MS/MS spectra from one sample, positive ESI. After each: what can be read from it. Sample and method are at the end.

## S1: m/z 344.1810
102.053/6.8; 110.070/34.2 <C5H8N3+>; 116.072/11.2; 118.084/8.4; 120.079/20.6 <C8H10N+>; 129.103/9.2; 130.076/4.9; 138.071/3.8; 143.121/7.7; 147.112/4.2 <C6H15N2O2+ (loss of C9H11NO4)>; 155.111/4.6; 161.108/3.8; 176.113/4.4; 177.106/3.9; 179.079/3.8; 183.112/67.2 <C9H15N2O2+ (loss of C6H11NO4)>; 185.162/4.2; 195.079/7.2 <C14H11O+ (loss of CH15N3O5)>; 196.062/8.0; 198.130/3.8; 199.107/100.0 <C9H15N2O3+ (loss of C6H11NO3)>; 200.108/5.8; 213.086/11.3 <C9H13N2O4+ (loss of C6H13NO2)>; 217.137/6.1; 225.120/4.5; 227.100/17.6; 228.109/3.8; 229.117/56.8 <C10H17N2O4+ (loss of C5H9NO2)>; 230.116/5.4 <C14H16NO2+ (loss of CH10N2O4)>; 244.169/4.8; 245.134/5.1; 268.134/4.7; 306.128/4.4; 341.182/8.1; 342.177/3.9; 344.181/5.0
C15H26N3O6+; most likely C15H25N3O6 as [M+H]+. No structure assigned. RT 164 s.

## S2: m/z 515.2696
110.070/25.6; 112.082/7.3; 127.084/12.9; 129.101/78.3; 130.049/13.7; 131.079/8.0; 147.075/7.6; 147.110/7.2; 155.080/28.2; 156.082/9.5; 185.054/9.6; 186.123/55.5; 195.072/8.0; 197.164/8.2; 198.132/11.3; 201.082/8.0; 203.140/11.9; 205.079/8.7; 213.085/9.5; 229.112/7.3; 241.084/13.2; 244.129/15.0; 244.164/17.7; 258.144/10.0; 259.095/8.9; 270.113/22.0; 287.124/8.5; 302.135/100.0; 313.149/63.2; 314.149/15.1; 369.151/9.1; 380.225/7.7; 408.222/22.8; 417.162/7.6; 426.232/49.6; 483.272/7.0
Small ions: 147.075 C5H11N2O3+, 130.049 C5H8NO3+. No formula scored well. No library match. RT 188 s.

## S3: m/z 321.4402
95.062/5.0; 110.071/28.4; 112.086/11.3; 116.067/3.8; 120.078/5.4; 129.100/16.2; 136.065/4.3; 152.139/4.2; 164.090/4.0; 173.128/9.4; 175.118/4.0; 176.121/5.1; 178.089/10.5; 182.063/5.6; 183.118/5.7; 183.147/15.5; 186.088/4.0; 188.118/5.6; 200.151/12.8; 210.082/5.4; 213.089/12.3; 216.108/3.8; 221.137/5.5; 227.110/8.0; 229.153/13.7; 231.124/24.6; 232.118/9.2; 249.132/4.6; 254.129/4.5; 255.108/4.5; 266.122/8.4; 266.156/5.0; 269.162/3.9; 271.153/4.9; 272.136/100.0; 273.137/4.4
Small ions: 112.086 C5H10N3+. No formula scored well. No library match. RT 198 s.

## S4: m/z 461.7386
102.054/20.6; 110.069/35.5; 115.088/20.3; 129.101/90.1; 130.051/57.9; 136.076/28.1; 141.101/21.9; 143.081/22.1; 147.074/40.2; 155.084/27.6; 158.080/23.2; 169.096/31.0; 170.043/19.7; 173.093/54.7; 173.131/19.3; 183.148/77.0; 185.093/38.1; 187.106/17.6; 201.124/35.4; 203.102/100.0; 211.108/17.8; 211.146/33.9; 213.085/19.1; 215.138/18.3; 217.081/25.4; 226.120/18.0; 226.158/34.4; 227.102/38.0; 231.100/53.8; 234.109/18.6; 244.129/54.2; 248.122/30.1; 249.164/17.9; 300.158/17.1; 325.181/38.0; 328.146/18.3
Small ions: 173.131 C13H17+, 169.096 C8H13N2O2+, 143.081 C6H11N2O2+, 102.054 C4H8NO2+. No formula scored well. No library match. RT 206 s.

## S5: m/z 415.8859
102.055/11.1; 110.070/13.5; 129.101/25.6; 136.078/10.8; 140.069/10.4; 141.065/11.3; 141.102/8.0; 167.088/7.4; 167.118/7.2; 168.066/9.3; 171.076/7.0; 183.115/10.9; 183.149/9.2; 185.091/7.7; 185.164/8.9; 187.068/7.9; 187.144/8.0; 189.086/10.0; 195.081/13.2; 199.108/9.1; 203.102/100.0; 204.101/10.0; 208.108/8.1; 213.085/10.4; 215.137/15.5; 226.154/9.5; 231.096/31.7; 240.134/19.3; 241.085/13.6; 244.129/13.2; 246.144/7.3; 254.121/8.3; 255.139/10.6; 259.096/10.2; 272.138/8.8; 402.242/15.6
Small ions: 171.076 C7H11N2O3+, 141.102 C7H13N2O+, 141.065 C6H9N2O2+, 102.055 C4H8NO2+. No formula scored well. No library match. RT 207 s.

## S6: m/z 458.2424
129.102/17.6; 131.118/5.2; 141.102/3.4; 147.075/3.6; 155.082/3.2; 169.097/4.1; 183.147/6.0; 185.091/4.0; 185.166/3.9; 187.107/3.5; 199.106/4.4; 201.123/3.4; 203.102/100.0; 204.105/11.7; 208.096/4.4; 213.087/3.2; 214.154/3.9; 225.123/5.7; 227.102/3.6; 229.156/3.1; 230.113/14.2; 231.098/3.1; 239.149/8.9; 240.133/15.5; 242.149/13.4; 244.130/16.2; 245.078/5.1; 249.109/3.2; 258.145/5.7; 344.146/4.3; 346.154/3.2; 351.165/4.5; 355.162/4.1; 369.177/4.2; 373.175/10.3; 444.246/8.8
Small ions: 131.118 C6H15N2O+, 129.102 C6H13N2O+. No formula scored well. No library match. RT 213 s.

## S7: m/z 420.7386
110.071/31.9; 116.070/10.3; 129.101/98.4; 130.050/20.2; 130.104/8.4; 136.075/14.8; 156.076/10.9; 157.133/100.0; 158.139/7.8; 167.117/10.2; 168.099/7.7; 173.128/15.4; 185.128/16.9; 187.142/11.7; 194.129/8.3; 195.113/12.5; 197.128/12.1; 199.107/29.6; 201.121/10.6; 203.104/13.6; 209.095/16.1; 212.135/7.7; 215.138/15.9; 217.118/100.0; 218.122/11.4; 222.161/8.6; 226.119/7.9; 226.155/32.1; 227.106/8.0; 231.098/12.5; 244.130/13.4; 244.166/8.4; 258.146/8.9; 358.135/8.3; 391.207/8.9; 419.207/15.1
Small ions: 157.133 C8H17N2O+, 156.076 C6H10N3O2+, 136.075 C8H10NO+, 130.050 C5H8NO3+, 129.101 C6H13N2O+, 116.070 C5H10NO2+. No formula scored well. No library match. RT 214 s.

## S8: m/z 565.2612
110.071/3.8; 129.101/6.2 <C6H13N2O+>; 136.075/20.7 <C8H10NO+>; 137.077/2.7; 145.060/11.7 <C5H9N2O3+>; 147.076/5.0 <C5H11N2O3+>; 157.096/27.9 <C7H13N2O2+>; 158.100/3.0; 167.080/6.0 <C8H11N2O2+>; 183.147/2.1; 185.092/48.7 <C8H13N2O3+>; 186.095/3.7; 188.100/2.1; 207.113/16.5; 208.113/3.2; 216.096/2.7; 217.119/4.1 <C10H13N6+>; 224.102/7.0 <C10H14N3O3+>; 234.108/35.2 <C8H16N3O5+>; 235.110/10.3; 242.113/7.4 <C10H16N3O4+>; 243.113/2.6; 244.093/8.1; 260.126/3.4; 285.156/2.5; 313.150/9.2 <C13H21N4O5+>; 331.160/100.0 <C13H23N4O6+>; 332.164/17.7; 494.223/2.8
C25H37N6O9+; most likely C25H36N6O9 as [M+H]+. No structure assigned. Likely class: Polypeptides. RT 215 s.
Structure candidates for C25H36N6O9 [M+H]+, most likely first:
CC(N)C(=O)NC(Cc1ccc(O)cc1)C(=O)N1CCCC1C(=O)NC(CO)C(=O)NCC(=O)NC(C)C(=O)O (in silico): 0.11
something else: 0.89

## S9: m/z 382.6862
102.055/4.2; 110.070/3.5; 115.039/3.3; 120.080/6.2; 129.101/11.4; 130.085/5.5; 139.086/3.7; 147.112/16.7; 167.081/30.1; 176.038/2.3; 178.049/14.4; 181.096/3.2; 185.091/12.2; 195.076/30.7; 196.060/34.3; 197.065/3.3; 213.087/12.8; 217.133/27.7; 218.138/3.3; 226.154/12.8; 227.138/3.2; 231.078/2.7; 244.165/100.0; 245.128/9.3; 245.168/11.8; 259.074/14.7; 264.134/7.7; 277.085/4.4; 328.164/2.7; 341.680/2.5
Small ions: 167.081 C8H11N2O2+, 147.112 C6H15N2O2+, 120.080 C8H10N+. No formula scored well. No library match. RT 224 s.

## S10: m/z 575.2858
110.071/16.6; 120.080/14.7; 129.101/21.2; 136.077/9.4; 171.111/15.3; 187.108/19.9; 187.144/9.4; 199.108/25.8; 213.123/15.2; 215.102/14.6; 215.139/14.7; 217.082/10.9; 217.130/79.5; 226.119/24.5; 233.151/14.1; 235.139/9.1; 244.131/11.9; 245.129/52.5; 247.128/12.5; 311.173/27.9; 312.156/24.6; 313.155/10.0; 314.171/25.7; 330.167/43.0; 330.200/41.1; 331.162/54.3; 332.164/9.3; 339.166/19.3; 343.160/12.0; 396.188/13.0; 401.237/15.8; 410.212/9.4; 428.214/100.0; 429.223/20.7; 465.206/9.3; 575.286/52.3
Small ions: 120.080 C8H10N+. No formula scored well. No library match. RT 227 s.

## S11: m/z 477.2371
102.056/2.5; 110.072/7.0; 113.068/2.5; 124.038/5.0 <C6H6NO2+>; 129.101/8.9 <C6H13N2O+>; 136.075/4.2 <C8H10NO+>; 139.086/4.5 <C7H11N2O+>; 150.054/26.0 <C8H8NO2+>; 151.062/27.8 <C8H9NO2+•>; 152.064/3.6; 157.097/34.0 <C7H13N2O2+>; 159.092/2.2; 167.082/4.8 <C8H11N2O2+>; 168.065/17.2 <C8H10NO3+>; 171.112/2.4; 181.093/2.4; 183.149/7.4 <C10H19N2O+>; 185.092/9.8 <C8H13N2O3+>; 188.039/3.1; 188.072/6.9; 197.129/2.8; 201.121/2.7; 205.065/2.5; 210.124/2.7; 211.144/2.4; 214.053/28.9; 215.056/2.5; 215.138/3.1; 226.120/2.4; 227.064/2.2; 229.155/100.0; 230.156/13.6; 249.090/20.8; 312.192/3.7; 369.212/2.8; 413.236/2.7
C20H37N4O7S+; most likely C20H36N4O7S as [M+H]+. No structure assigned. Likely class: Polypeptides. RT 231 s.
Structure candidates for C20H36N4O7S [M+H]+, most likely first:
CCC(C)C(NC(=O)C1CCCN1C(=O)C(CCS(C)=O)NC(=O)C(N)C(C)O)C(=O)O (in silico): 0.08
CC(C)CC(NC(=O)C1CCCN1C(=O)C(CCS(C)=O)NC(=O)C(N)C(C)O)C(=O)O (in silico): 0.03
something else: 0.89

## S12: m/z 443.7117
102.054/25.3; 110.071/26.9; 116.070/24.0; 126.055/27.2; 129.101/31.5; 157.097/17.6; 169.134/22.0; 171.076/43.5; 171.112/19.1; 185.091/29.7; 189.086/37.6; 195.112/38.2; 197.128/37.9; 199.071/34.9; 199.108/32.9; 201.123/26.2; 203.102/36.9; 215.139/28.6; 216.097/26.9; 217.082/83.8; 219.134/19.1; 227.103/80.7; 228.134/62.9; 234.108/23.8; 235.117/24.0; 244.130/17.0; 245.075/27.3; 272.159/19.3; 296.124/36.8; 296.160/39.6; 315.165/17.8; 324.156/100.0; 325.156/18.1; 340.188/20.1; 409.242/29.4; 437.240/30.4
Small ions: 171.112 C8H15N2O2+, 171.076 C7H11N2O3+, 157.097 C7H13N2O2+, 126.055 C6H8NO2+, 116.070 C5H10NO2+, 102.054 C4H8NO2+. No formula scored well. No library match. RT 239 s.

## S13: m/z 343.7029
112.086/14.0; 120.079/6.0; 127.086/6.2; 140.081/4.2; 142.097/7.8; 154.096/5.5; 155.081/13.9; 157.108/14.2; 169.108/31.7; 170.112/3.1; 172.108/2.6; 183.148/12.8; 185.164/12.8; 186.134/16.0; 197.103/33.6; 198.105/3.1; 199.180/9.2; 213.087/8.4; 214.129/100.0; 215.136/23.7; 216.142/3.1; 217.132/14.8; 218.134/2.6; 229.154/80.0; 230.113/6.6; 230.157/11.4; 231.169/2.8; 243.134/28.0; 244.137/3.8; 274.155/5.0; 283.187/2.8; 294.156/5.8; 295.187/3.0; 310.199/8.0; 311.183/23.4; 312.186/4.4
Small ions: 127.086 C6H11N2O+, 112.086 C5H10N3+. No formula scored well. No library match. RT 265 s.

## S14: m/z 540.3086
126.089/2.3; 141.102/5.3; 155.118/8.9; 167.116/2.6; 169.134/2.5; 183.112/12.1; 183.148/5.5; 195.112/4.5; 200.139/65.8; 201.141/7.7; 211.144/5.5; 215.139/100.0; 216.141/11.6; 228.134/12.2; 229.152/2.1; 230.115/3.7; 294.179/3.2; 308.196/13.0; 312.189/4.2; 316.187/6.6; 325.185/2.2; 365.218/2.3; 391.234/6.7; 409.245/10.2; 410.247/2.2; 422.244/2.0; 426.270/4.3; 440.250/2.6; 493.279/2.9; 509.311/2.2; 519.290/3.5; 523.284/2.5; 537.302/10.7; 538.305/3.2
Small ions: 155.118 C8H15N2O+, 141.102 C7H13N2O+. Candidate ion formulas, none certain: C27H46N3O6S+, score 0.20. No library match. RT 275 s.

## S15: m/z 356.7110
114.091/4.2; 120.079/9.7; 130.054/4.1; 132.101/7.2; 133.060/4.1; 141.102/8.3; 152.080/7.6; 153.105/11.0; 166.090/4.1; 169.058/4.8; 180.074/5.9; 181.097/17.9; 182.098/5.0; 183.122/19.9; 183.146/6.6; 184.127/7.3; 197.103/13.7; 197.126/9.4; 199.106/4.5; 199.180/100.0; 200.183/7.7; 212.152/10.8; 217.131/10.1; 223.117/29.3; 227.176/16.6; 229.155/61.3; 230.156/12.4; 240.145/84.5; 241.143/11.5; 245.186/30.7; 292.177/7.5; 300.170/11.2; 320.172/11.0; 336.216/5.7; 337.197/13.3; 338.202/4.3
Small ions: 141.102 C7H13N2O+, 132.101 C6H14NO2+. No formula scored well. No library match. RT 280 s.

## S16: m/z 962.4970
217.133/15.2 <C13H17N2O+>; 227.102/41.0 <C10H15N2O4+>; 229.154/6.9 <C11H21N2O3+>; 244.129/10.4 <C11H14N7+>; 245.127/21.8 <C14H17N2O2+>; 268.163/15.0; 298.175/7.2; 322.175/6.7; 326.170/60.0; 327.171/6.4; 351.201/9.7; 374.167/6.6 <C15H20N9O3+>; 387.239/7.1; 415.233/9.4; 445.245/6.3; 467.175/9.6; 468.175/7.9; 471.223/15.7; 472.222/6.1; 473.239/19.6; 518.258/34.0; 519.264/9.9; 542.300/6.2; 548.269/100.0; 549.276/23.0; 550.271/6.3; 570.292/23.5; 571.290/6.3; 641.331/6.9; 717.361/8.9; 740.399/19.9; 741.402/7.3; 792.394/57.9; 793.396/23.3; 887.460/6.9 <C46H63N8O10+ (loss of C2H5NO2)>; 962.494/34.0 <precursor>
C48H68N9O12+; most likely C48H67N9O12 as [M+H]+. No structure assigned. Likely class: Carboxylic acids and derivatives. RT 305 s.
Structure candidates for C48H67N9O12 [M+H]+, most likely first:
CC(NC(=O)C(N)C(C)C)C(=O)N1CCCC1C(=O)NC(Cc1ccccc1)C(=O)N1CCCC1C(=O)NC(CCC(=O)O)C(=O)NC(C(=O)NC(Cc1ccccc1)C(=O)NCC(=O)O)C(C)C (in silico): 0.14
something else: 0.86

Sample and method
Instrument: maXis
Medium: BHI broth, anaerobic
Run type: medium control
Extract: methanol-water (4:1)
Time: day 7
Dataset: C.acnes and S.aureus BHI coculture
MassIVE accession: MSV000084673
